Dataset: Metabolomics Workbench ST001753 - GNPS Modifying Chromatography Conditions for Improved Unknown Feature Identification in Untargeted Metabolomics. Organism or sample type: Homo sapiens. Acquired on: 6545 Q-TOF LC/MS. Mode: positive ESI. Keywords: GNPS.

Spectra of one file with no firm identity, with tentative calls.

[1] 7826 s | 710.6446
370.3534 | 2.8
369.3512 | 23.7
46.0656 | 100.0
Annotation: Small ions: 46.0656 C2H8N+. Formula candidates: C47H84NO3+ (84% of fragment height). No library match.

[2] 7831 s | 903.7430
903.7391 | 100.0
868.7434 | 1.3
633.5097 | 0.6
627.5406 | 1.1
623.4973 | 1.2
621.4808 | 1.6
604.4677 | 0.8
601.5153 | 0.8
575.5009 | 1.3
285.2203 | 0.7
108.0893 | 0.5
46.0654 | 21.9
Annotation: Ion formula C57H100NaO6+; adduct and structure open. This ion alone may not settle the call.

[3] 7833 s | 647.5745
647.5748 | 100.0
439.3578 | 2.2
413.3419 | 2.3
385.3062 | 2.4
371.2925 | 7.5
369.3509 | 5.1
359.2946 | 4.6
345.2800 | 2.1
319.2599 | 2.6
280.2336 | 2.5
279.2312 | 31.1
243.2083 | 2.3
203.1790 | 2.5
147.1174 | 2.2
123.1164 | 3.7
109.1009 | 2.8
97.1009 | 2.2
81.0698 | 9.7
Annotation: Best ion formula, uncertain: C45H75O2+. Class: Steroids and steroid derivatives.
Peak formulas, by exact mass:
m/z 81.0698 C6H9+
m/z 97.1009 C7H13+
m/z 109.1009 C8H13+
m/z 123.1164 C9H15+
m/z 147.1174 C11H15+
m/z 203.1790 C15H23+
m/z 279.2312 C18H31O2+
m/z 359.2946 C24H39O2+
m/z 369.3509 C27H45+
m/z 371.2925 C25H39O2+
m/z 413.3419 C28H45O2+
m/z 439.3578 C30H47O2+
m/z 647.5748 precursor

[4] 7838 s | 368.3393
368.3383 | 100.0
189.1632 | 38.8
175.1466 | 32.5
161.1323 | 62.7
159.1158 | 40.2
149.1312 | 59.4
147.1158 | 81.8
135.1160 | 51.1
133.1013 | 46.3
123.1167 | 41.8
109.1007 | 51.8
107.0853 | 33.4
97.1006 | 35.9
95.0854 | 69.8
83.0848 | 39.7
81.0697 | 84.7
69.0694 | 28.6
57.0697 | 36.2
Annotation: Small ions: 161.1323 C12H17+, 159.1158 C12H15+, 147.1158 C11H15+, 135.1160 C10H15+, 133.1013 C10H13+, 123.1167 C9H15+, 109.1007 C8H13+, 107.0853 C8H11+, 97.1006 C7H13+, 95.0854 C7H11+, 83.0848 C6H11+, 81.0697 C6H9+, 69.0694 C5H9+, 57.0697 C4H9+. No confident formula. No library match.

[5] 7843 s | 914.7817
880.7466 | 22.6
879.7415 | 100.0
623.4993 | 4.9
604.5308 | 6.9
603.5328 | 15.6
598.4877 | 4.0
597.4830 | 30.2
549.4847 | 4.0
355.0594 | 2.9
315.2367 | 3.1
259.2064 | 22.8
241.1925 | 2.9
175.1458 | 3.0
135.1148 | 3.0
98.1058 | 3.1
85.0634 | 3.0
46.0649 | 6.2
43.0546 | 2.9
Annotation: Best ion formula, uncertain: C57H104NO7+.
Peak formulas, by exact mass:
m/z 549.4847 C35H65O4+
m/z 603.5328 C39H71O4+
m/z 604.5308 C38H70NO4+
m/z 879.7415 C57H99O6+ loss of H2O + NH3

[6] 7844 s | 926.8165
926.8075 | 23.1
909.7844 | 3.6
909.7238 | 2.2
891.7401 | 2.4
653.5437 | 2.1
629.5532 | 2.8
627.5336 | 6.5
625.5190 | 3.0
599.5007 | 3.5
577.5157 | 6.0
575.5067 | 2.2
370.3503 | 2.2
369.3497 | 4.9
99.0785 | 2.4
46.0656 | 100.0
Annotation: Best ion formula, uncertain: C59H108NO6+.
Peak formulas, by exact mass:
m/z 369.3497 C27H45+
m/z 577.5157 C37H69O4+
m/z 627.5336 C41H71O4+
m/z 926.8075 precursor

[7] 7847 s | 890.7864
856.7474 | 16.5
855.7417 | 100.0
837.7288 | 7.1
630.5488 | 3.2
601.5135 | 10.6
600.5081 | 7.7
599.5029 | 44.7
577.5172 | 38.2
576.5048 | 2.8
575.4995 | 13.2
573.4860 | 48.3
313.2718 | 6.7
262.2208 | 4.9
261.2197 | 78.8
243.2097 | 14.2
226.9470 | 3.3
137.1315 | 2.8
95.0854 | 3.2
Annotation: Ion C55H104NO7+, likely [M+NH4]+ of C55H100O7; structure open. Class: Glycerolipids.
Peak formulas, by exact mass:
m/z 243.2097 C18H27+
m/z 261.2197 C18H29O+
m/z 313.2718 C19H37O3+
m/z 573.4860 C37H65O4+
m/z 575.4995 C37H67O4+
m/z 577.5172 C37H69O4+
m/z 837.7288 C55H97O5+ loss of 2 H2O + NH3
m/z 855.7417 C55H99O6+ loss of H2O + NH3

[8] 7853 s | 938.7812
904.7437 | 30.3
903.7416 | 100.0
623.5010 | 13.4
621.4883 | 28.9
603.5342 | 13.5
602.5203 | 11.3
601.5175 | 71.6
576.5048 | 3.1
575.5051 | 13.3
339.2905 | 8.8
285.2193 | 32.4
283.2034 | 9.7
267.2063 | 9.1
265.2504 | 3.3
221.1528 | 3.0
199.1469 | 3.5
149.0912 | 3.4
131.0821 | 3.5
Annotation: Best ion formula, uncertain: C59H104NO7+.
Peak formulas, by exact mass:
m/z 285.2193 C20H29O+
m/z 575.5051 C40H65NO+•
m/z 601.5175 C39H69O4+
m/z 603.5342 C39H71O4+
m/z 621.4883 C41H65O4+
m/z 623.5010 C41H67O4+
m/z 903.7416 C59H99O6+ loss of H2O + NH3

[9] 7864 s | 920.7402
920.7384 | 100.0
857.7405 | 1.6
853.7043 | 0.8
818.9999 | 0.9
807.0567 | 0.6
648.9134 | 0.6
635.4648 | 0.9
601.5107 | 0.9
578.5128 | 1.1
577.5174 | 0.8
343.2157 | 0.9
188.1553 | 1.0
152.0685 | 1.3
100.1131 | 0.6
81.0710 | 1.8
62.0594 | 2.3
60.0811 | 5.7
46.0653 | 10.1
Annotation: Small ions: 62.0594 C2H8NO+, 60.0811 C3H10N+, 46.0653 C2H8N+. No confident formula. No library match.

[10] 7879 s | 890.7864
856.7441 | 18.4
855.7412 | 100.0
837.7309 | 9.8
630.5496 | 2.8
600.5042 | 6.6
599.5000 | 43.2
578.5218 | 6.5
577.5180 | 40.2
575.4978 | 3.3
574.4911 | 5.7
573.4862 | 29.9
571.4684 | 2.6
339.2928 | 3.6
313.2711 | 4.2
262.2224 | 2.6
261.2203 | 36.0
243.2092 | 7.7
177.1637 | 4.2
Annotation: Ion C55H104NO7+, likely [M+NH4]+ of C55H100O7; structure open. Class: Glycerolipids.
Peak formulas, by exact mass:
m/z 177.1637 C13H21+
m/z 243.2092 C18H27+
m/z 261.2203 C18H29O+
m/z 573.4862 C37H65O4+
m/z 577.5180 C37H69O4+
m/z 837.7309 C55H97O5+ loss of 2 H2O + NH3
m/z 855.7412 C55H99O6+ loss of H2O + NH3

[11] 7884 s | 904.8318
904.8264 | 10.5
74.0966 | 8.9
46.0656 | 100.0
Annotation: Small ions: 74.0966 C4H12N+, 46.0656 C2H8N+. No confident formula. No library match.

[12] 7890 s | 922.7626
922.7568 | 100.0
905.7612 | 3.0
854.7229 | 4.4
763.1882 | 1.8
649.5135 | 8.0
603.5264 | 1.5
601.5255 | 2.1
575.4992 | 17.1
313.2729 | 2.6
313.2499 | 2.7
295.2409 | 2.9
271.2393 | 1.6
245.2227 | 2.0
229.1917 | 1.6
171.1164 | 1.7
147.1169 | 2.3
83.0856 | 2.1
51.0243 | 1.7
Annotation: Small ions: 171.1164 C13H15+, 147.1169 C11H15+, 83.0856 C6H11+. No confident formula. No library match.

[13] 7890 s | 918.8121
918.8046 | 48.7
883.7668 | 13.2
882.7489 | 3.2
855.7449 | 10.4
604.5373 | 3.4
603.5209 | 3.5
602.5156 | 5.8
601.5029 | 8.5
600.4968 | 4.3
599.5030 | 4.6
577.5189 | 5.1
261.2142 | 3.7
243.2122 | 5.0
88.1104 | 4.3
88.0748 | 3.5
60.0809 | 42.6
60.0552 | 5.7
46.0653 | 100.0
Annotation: Best ion formula, uncertain: C57H108NO7+. The call may need more than this one scan.
Peak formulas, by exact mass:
m/z 577.5189 C37H69O4+
m/z 601.5029 C35H69O7+
m/z 602.5156 C38H68NO4+
m/z 855.7449 C55H99O6+ loss of C2H9NO
m/z 918.8046 precursor

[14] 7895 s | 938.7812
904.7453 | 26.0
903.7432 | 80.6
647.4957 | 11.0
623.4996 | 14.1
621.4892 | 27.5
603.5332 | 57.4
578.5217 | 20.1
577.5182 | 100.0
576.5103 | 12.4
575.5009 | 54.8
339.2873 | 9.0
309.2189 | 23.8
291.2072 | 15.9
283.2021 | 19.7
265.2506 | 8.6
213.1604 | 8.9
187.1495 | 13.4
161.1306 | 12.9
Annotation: Mass differences fit H2O + NH3 to 903.7432. No confident formula. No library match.

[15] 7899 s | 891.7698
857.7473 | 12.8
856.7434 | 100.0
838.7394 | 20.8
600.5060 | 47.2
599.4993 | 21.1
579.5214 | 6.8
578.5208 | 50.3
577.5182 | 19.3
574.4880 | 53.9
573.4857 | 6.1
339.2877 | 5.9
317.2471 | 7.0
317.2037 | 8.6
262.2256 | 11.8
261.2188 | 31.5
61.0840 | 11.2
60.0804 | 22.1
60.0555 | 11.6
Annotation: Small ions: 60.0804 C3H10N+. No confident formula. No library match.
